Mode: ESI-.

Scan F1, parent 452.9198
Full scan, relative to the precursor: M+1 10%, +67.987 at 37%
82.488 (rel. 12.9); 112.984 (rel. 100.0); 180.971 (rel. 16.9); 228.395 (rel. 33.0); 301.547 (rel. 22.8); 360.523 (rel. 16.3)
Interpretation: Likely salt cluster ion: C7H3O10F6Na4-. Observed at 17.0 min. Collision energy 25.

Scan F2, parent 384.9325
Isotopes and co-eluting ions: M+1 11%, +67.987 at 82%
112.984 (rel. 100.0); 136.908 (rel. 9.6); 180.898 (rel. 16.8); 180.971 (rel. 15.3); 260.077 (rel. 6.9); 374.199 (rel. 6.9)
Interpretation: Likely salt cluster ion: C6O6F9Na2-. Observed at 17.0 min. Collision energy 25.

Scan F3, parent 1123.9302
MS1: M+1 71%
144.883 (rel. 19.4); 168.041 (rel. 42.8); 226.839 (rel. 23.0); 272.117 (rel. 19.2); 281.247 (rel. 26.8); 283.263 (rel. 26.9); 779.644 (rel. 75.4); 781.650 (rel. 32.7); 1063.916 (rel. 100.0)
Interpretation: Tentative composition C66H128N2O9P-. Observed at 16.9 min. Collision energy 25.

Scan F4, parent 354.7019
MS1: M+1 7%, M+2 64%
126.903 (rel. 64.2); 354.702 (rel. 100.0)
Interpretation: Likely inorganic or metal-containing ion. Observed at 17.0 min. Collision energy 25.

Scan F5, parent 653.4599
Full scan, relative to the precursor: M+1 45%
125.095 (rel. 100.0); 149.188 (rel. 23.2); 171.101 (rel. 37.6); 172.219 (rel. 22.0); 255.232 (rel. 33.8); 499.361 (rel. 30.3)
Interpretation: Tentative composition C37H65O9-. Observed at 16.9 min. Collision energy 25.
Peak formulas, by exact mass: 125.095 C8H13O-; 171.101 C9H15O3-; 255.232 C16H31O2-; 499.361 C28H51O7-

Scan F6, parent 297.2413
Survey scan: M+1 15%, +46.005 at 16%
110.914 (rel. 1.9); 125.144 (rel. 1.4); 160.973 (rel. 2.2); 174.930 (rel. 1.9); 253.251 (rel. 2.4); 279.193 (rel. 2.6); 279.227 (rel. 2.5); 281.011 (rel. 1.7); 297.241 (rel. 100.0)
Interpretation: Tentative composition C18H33O3-. Observed at 17.0 min. Collision energy 25.

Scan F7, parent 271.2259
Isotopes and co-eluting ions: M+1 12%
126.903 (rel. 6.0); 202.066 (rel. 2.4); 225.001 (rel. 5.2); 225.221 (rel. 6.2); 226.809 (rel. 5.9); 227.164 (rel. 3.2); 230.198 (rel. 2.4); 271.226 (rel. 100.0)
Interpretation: Composition C16H31O3-; not identified further. This scan alone may not settle the call. Observed at 16.9 min. Collision energy 25.

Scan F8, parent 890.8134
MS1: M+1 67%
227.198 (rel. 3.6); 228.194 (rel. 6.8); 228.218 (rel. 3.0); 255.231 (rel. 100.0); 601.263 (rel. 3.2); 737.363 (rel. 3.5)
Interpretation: Tentative composition C56H108NO6-. Observed at 16.9 min. Collision energy 25.
Peak formulas, by exact mass: 255.231 C16H31O2-

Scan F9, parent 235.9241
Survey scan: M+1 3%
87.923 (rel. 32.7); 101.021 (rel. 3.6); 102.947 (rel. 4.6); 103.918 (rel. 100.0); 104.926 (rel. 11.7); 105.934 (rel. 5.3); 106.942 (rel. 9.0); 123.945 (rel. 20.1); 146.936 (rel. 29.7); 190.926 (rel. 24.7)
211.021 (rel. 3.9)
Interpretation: Likely inorganic or metal-containing ion. Observed at 16.9 min. Collision energy 25.

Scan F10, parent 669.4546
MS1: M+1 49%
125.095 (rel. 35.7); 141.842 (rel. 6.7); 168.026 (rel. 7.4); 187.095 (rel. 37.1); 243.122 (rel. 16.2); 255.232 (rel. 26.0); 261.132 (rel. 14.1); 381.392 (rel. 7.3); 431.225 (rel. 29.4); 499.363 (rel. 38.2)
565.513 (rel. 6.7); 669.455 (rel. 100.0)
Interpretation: Composition C37H65O10-; not identified further. Likely class: Glycerolipids. Observed at 16.9 min. Collision energy 25.
Peak formulas, by exact mass: 125.095 C8H13O-; 187.095 C9H15O4-; 243.122 C12H19O5-; 255.232 C16H31O2-; 261.132 C12H21O6-; 431.225 C21H35O9-; 669.455 C37H65O10- (precursor)

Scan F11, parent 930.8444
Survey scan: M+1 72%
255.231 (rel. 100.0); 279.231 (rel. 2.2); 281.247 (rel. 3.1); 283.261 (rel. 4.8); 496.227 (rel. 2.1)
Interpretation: Tentative composition C59H112NO6-. This scan alone may not settle the call. Observed at 16.9 min. Collision energy 25.
Peak formulas, by exact mass: 255.231 C16H31O2-; 283.261 C18H35O2-

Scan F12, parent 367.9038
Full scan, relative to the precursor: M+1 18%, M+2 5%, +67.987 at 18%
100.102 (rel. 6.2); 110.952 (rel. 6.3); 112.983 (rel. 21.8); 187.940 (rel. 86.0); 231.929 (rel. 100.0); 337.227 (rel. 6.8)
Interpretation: Likely inorganic or metal-containing ion. Observed at 17.0 min. Collision energy 25.

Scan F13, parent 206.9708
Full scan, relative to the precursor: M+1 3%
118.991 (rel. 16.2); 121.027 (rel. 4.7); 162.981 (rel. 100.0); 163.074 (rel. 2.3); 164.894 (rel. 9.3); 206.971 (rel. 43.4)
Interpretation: Likely inorganic or metal-containing ion. This scan alone may not settle the call. Observed at 16.7 min. Collision energy 25.

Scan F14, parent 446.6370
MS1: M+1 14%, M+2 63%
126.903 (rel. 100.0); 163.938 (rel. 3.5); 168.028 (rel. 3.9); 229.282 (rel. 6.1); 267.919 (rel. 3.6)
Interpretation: Likely inorganic or metal-containing ion. Observed at 17.1 min. Collision energy 25.

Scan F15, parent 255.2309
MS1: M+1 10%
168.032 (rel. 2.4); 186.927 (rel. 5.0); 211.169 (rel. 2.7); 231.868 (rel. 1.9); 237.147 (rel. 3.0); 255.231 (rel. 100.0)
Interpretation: Composition C16H31O2-; not identified further. This scan alone may not settle the call. Observed at 17.0 min. Collision energy 25.

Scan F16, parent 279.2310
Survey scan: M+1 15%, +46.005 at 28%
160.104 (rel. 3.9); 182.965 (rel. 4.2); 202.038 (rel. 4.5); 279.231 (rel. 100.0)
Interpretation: Tentative composition C18H31O2-. Observed at 16.8 min. Collision energy 25.

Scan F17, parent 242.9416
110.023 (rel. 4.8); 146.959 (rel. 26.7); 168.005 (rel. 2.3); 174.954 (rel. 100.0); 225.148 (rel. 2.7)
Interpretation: Likely inorganic or metal-containing ion. This scan alone may not settle the call. The spectrum may be mixed. Observed at 17.0 min. Collision energy 25.

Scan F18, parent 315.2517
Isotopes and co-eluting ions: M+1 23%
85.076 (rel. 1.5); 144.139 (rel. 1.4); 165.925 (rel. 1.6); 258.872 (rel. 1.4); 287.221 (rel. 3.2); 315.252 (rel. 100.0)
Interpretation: Tentative composition C18H35O4-. This scan alone may not settle the call. Observed at 16.9 min. Collision energy 25.

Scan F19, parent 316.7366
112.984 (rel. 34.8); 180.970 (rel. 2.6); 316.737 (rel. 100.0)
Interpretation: Likely inorganic or metal-containing ion. This scan alone may not settle the call. Observed at 16.9 min. Collision energy 25.

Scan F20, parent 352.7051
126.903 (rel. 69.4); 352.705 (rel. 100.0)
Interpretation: Likely inorganic or metal-containing ion. This scan alone may not settle the call. Observed at 16.8 min. Collision energy 25.

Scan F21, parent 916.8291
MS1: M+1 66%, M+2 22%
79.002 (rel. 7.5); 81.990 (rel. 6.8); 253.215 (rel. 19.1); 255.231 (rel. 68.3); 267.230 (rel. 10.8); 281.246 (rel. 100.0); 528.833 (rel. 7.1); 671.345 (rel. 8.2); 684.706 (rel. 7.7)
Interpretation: Tentative composition C58H110NO6-. Observed at 16.9 min. Collision energy 25.
Peak formulas, by exact mass: 79.002 CH3O4-; 253.215 C16H29O2-; 255.231 C16H31O2-; 281.246 C18H33O2-

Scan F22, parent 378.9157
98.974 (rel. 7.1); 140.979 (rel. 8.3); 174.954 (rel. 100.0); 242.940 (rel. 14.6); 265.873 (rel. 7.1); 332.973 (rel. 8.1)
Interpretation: Likely inorganic or metal-containing ion. The spectrum may be mixed. Observed at 17.0 min. Collision energy 25.

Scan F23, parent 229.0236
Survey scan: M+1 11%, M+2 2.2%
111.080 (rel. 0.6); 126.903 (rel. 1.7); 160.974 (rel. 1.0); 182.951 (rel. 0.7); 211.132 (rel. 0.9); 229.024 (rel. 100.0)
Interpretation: Likely inorganic or metal-containing ion. This scan alone may not settle the call. Observed at 16.9 min. Collision energy 25.

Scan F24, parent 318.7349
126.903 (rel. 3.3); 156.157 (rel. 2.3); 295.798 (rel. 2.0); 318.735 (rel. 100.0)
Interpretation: Likely inorganic or metal-containing ion. This scan alone may not settle the call. Observed at 16.7 min. Collision energy 25.

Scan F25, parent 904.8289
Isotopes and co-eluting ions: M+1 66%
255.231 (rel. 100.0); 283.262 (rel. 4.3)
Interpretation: Tentative composition C57H110NO6-. This scan alone may not settle the call. Observed at 17.0 min. Collision energy 25.
Peak formulas, by exact mass: 255.231 C16H31O2-; 283.262 C18H35O2-

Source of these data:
Instrument: Thermo Q Exactive Plus Orbitrap
Preparation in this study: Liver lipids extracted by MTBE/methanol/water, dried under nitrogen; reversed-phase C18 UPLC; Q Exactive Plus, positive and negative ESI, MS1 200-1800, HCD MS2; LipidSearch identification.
Method: negative mode, reversed phase C18
Run type: pooled QC
Sample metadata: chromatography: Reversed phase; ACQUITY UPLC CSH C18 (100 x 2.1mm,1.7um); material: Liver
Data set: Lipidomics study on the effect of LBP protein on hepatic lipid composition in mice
